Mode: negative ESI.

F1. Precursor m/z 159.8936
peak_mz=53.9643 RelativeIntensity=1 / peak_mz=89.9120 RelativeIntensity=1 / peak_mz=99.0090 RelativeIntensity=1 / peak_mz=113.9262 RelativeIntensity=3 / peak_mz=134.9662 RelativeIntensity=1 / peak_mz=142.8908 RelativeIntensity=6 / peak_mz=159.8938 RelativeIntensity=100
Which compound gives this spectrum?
Reads as inorganic or metal-containing ion. Elutes at 431 s. CE 40.

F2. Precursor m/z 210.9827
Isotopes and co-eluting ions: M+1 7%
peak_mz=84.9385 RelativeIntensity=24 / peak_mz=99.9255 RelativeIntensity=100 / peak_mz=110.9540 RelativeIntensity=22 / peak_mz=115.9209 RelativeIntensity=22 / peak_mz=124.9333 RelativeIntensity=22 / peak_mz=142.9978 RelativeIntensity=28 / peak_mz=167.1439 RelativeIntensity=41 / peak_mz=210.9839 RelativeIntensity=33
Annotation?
Reads as inorganic or metal-containing ion. Elutes at 432 s. CE 40.

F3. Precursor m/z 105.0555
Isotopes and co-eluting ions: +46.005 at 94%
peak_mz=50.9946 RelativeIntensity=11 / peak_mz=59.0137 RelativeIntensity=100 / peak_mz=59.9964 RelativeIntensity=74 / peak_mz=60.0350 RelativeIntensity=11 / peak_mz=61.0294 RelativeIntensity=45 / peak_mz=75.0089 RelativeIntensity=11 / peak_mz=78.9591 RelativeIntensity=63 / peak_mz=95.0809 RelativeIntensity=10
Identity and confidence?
Tentatively Diethylene glycol, OCCOCCO or a related isomer (C4H10O3, [M-H]-). Elutes at 429 s. CE 40.

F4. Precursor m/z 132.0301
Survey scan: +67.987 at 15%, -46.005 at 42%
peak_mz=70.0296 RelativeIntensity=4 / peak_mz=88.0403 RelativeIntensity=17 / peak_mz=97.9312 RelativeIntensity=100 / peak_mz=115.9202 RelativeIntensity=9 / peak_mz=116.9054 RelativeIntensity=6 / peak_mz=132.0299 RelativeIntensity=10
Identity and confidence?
Composition C4H6NO4-; not identified further. Some main peaks are unassigned, so the spectrum may be mixed. Elutes at 428 s. CE 40.

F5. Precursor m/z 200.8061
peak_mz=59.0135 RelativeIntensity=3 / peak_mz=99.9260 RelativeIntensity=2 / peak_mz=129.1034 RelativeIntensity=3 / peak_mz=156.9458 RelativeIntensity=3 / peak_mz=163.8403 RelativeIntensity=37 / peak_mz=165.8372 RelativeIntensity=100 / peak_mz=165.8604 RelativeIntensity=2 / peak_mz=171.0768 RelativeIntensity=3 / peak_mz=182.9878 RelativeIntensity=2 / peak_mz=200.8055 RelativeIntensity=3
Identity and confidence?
Reads as inorganic or metal-containing ion. Elutes at 427 s. CE 40.

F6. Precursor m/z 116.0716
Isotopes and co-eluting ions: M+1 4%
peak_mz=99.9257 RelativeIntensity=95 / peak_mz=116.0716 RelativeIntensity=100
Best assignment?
Composition C5H10NO2-; not identified further. This scan alone may not settle the call. Elutes at 430 s. CE 40.

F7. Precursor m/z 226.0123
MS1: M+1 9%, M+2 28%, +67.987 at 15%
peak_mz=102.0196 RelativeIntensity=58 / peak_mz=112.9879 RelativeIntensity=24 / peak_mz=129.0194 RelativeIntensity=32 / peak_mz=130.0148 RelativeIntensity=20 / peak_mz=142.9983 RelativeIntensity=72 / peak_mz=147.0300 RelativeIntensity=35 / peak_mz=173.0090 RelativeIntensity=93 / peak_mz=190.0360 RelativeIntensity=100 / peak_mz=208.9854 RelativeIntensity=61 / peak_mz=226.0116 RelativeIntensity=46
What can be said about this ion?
Ion C6H9ClNO6-, likely [M+Cl]- of C6H9NO6; structure open. This ion alone may not settle the call. Elutes at 426 s. CE 40.
Peaks: 226.0116 precursor; 208.9854 C6H6ClO6-; 190.0360 C6H8NO6-; 147.0300 C5H7O5-; 142.9983 C5H3O5-; 130.0148 C4H4NO4-; 129.0194 C5H5O4-; 112.9879 C4HO4-; 102.0196 C3H4NO3-

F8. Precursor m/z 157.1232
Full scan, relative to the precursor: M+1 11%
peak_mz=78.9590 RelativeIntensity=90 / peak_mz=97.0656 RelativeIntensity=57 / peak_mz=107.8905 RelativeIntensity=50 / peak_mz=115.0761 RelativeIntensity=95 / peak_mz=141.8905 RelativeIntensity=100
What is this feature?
Ion C9H17O2-, likely [M-H]- of C9H18O2; structure open. Some main peaks are unassigned, so the spectrum may be mixed. Elutes at 431 s. CE 40.

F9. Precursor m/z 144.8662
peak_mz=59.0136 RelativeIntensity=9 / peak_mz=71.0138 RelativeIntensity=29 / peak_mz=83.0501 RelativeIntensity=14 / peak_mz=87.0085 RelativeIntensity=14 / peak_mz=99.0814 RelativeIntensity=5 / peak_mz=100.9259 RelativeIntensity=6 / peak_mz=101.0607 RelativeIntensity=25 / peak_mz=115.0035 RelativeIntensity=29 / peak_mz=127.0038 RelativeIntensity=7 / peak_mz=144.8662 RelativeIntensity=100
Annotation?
No confident formula. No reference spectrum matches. The spectrum may be mixed. Elutes at 421 s. CE 40.

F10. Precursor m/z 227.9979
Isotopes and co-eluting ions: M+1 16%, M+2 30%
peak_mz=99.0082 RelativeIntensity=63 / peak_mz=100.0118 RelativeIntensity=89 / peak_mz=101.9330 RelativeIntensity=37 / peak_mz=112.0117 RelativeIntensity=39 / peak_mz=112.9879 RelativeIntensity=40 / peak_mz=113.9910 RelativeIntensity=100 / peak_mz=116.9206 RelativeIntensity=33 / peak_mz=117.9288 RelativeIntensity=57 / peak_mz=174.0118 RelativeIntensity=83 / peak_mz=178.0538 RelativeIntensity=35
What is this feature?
No confident formula. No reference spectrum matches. Elutes at 428 s. CE 40.

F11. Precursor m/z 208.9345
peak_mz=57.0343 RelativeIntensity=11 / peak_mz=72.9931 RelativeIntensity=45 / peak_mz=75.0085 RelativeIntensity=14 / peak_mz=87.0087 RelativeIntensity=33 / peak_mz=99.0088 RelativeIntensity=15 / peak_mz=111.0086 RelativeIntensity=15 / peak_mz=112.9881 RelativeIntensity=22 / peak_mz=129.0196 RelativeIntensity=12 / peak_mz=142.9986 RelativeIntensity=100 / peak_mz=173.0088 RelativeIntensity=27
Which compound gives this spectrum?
No confident formula. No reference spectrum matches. The spectrum may be mixed. Elutes at 423 s. CE 40.

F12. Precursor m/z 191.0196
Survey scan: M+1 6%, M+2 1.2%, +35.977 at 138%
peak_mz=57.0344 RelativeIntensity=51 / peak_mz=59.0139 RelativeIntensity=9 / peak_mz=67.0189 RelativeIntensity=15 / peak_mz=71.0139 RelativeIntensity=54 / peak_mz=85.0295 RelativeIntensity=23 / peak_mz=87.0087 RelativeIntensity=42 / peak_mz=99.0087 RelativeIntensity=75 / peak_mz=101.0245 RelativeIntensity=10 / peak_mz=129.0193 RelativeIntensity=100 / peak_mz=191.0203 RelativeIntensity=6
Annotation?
Tentatively Citric acid, O=C(O)CC(O)(CC(=O)O)C(=O)O (C6H8O7, [M-H]-). Elutes at 421 s. CE 40.
Ranked candidates for C6H8O7 [M-H]-: 0.66 Citric acid, O=C(O)CC(O)(CC(=O)O)C(=O)O; 0.05 Glucaro-1,4-lactone, O=C1OC(C(O)C(=O)O)C(O)C1O; 0.29 other
Peaks: 191.0203 precursor; 129.0193 C5H5O4-; 101.0245 C4H5O3-; 99.0087 C4H3O3-; 87.0087 C3H3O3-; 85.0295 C4H5O2-; 71.0139 C3H3O2-; 67.0189 C4H3O-; 59.0139 C2H3O2-; 57.0344 C3H5O-

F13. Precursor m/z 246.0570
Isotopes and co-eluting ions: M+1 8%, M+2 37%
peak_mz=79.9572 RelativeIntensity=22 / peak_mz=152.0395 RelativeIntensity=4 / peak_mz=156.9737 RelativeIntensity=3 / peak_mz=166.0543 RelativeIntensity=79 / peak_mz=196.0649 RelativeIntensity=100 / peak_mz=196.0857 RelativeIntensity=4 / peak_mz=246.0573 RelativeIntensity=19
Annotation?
Ranked ion formulas (unconfirmed): C7H17ClNO4S- 0.34; C6H17NO5PS- 0.14. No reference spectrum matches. Elutes at 425 s. CE 40.

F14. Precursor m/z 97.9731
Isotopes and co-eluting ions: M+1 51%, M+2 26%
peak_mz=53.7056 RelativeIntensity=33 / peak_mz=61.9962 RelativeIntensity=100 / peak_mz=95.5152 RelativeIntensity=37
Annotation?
Composition CH2ClO3-; not identified further. The selected precursor is its M+1 isotope peak. Elutes at 423 s. CE 40.

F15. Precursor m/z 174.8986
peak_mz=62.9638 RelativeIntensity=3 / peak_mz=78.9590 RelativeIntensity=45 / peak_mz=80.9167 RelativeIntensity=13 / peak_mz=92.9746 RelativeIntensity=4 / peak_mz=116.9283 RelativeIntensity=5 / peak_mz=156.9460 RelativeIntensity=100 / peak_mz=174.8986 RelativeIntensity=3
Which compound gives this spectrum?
Reads as inorganic or metal-containing ion. The spectrum may be mixed. Elutes at 428 s. CE 40.

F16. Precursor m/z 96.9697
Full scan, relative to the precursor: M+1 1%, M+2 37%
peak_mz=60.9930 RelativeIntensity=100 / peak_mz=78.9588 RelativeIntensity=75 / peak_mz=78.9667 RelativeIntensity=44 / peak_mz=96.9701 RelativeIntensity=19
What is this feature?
Ion CH2ClO3-, likely [M-H]- of CH3ClO3; structure open. Elutes at 425 s. CE 40.
Ranked candidates: 0.26 chloromethanetriol, OC(O)(O)Cl as [M-H]-; 0.13 Carbonic acid, O=C(O)O as [M+Cl]-; 0.61 other
Peaks: 96.9701 precursor; 78.9588 CClO2-; 60.9930 CHO3-

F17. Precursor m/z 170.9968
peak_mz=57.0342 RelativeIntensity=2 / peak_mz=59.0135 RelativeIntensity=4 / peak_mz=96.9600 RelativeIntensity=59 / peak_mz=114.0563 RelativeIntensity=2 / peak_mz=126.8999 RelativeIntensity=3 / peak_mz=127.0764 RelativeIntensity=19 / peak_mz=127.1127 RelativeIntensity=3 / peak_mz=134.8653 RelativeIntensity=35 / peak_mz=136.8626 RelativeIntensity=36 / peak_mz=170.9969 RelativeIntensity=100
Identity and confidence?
Composition C3H7O6S-; not identified further. The spectrum may be mixed. Elutes at 422 s. CE 40.

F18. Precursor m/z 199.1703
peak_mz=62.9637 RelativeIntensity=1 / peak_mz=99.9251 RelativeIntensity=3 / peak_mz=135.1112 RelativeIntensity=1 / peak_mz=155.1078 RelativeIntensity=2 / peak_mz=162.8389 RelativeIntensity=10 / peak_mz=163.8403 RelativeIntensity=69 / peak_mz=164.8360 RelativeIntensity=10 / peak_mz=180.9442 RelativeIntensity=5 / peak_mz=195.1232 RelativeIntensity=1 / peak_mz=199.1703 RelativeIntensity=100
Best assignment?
Tentative composition C12H23O2-. The spectrum may be mixed. Elutes at 424 s. CE 40.

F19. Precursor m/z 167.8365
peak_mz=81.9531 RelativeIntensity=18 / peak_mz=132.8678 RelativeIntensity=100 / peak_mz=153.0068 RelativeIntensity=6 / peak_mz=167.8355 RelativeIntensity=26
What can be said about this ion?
Reads as inorganic or metal-containing ion. Elutes at 426 s. CE 40.

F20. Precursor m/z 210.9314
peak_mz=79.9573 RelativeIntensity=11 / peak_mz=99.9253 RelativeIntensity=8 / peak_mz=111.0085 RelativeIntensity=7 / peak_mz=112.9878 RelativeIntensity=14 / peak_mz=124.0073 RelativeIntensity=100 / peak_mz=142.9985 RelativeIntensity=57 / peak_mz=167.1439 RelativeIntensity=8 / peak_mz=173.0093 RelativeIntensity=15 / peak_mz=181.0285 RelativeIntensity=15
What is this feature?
No confident formula. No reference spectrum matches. The spectrum may be mixed. Elutes at 425 s. CE 40.

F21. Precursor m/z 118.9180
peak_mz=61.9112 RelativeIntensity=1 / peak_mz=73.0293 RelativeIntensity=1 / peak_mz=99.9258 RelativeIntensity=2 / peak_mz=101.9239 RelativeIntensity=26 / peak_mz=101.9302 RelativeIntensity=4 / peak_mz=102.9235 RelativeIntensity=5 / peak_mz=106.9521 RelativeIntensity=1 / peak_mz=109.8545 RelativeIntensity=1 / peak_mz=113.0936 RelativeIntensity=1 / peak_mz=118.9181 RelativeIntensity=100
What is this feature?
Reads as inorganic or metal-containing ion. The spectrum may be mixed. Elutes at 433 s. CE 40.

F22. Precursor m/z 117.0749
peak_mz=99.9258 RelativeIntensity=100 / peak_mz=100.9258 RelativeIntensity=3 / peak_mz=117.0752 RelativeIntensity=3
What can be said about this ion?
Composition C5H10NO2-; not identified further. The selected precursor is its M+1 isotope peak. The spectrum may be mixed. Elutes at 427 s. CE 40.

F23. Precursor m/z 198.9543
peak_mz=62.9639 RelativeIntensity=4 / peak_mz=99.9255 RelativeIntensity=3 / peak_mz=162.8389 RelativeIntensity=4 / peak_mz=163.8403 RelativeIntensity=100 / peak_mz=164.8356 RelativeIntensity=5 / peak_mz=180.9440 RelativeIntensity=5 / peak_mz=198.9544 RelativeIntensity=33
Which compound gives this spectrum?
Reads as inorganic or metal-containing ion. The spectrum may be mixed. Elutes at 425 s. CE 40.

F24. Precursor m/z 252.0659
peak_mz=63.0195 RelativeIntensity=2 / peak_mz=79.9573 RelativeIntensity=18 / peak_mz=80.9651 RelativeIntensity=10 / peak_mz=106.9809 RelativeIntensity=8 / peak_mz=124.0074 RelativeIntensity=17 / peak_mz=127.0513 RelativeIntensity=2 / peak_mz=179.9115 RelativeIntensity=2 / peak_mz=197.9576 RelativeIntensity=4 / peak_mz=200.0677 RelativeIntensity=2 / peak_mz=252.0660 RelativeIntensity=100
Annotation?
Ranked ion formulas (unconfirmed): C7H14N3O5S- 0.79. The first would be C7H15N3O5S as [M-H]-. If C7H14N3O5S-: main product ions: 200.0677 C7H10N3O4-, 127.0513 C5H7N2O2-, 124.0074 C2H6NO3S-, 106.9809 C2H3O3S-, 80.9651 HO3S-. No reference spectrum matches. Elutes at 422 s. CE 40.

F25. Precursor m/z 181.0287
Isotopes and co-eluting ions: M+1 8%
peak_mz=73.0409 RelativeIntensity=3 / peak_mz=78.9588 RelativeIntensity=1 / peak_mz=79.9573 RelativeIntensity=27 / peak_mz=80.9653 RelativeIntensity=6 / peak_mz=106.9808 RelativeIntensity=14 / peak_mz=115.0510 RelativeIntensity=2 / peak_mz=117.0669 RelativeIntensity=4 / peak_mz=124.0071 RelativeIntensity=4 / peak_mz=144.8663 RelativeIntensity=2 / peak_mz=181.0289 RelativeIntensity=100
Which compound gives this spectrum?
[M-H]- of C4H10N2O4S, probably 2-[(2-aminoacetyl)amino]ethanesulfonic acid, NCC(=O)NCCS(=O)(=O)O. Elutes at 425 s. CE 40.
Ranked candidates for C4H10N2O4S [M-H]-: 0.74 2-[(2-aminoacetyl)amino]ethanesulfonic acid, NCC(=O)NCCS(=O)(=O)O; 0.26 other
Peaks: 181.0289 precursor; 124.0071 C2H6NO3S- taurine; 117.0669 C4H9N2O2-; 115.0510 C4H7N2O2-; 106.9808 C2H3O3S-; 80.9653 HO3S-; 73.0409 C2H5N2O-

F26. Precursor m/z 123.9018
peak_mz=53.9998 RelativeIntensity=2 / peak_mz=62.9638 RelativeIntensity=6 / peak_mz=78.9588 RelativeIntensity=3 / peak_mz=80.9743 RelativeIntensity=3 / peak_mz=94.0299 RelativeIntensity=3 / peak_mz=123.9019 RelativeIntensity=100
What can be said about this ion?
Reads as inorganic or metal-containing ion. Elutes at 432 s. CE 40.

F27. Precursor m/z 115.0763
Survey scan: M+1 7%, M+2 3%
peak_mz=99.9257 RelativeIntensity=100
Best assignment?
Composition C6H11O2-; not identified further. May be an in-source fragment. Some main peaks are unassigned, so the spectrum may be mixed. Elutes at 433 s. CE 40.

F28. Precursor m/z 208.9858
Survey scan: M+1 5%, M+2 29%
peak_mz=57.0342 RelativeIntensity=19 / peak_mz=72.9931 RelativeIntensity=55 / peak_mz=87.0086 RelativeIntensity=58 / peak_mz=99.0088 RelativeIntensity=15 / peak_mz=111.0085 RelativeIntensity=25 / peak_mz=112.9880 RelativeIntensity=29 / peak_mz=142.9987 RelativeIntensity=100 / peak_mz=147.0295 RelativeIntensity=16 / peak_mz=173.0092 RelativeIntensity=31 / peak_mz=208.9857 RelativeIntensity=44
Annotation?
Tentative composition C6H6ClO6-. Elutes at 422 s. CE 40.
Ranked candidates: 0.08 O=C1OC(Cl)(C(O)CO)C(O)=C1O as [M-H]-; 0.04 O=C1OC(C(O)CO)C(OCl)=C1O as [M-H]- (in silico); 0.03 Dehydroascorbic acid, O=C1OC(C(O)CO)C(=O)C1=O as [M+Cl]-; 0.85 other
Peaks: 208.9857 precursor; 173.0092 C6H5O6-; 142.9987 C5H3O5-; 112.9880 C4HO4-; 111.0085 C5H3O3-; 99.0088 C4H3O3-; 87.0086 C3H3O3-; 72.9931 C2HO3-; 57.0342 C3H5O-

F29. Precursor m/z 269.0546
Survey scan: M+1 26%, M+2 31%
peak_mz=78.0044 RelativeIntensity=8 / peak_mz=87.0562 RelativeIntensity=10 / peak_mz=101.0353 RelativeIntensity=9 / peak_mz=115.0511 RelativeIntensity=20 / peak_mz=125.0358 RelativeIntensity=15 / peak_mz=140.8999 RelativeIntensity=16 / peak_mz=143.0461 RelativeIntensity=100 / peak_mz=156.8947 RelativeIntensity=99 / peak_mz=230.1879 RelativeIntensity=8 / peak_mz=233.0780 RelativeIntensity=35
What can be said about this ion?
Precursor loses HCl to 233.0780. No confident formula. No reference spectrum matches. Elutes at 424 s. CE 40.

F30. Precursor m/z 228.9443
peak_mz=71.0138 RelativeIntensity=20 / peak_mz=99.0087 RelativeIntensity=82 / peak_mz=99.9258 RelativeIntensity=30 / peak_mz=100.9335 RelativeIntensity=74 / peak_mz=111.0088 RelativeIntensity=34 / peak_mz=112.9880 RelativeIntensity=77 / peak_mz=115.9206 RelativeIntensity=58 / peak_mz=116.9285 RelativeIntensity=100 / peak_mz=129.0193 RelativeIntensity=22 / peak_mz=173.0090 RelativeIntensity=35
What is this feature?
Reads as inorganic or metal-containing ion. The spectrum may be mixed. Elutes at 430 s. CE 40.

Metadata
Instrument: Thermo Q Exactive HF-X Orbitrap
Study design: Untargeted metabolomics of mouse cortex and hippocampus compares normal daily sleep, rebound sleep after gentle sleep deprivation, and sickness sleep after LPS injection. All samples were collected at the same time of day to remove circadian effects.
Method: data-dependent MS/MS, negative mode
Run type: pooled QC
This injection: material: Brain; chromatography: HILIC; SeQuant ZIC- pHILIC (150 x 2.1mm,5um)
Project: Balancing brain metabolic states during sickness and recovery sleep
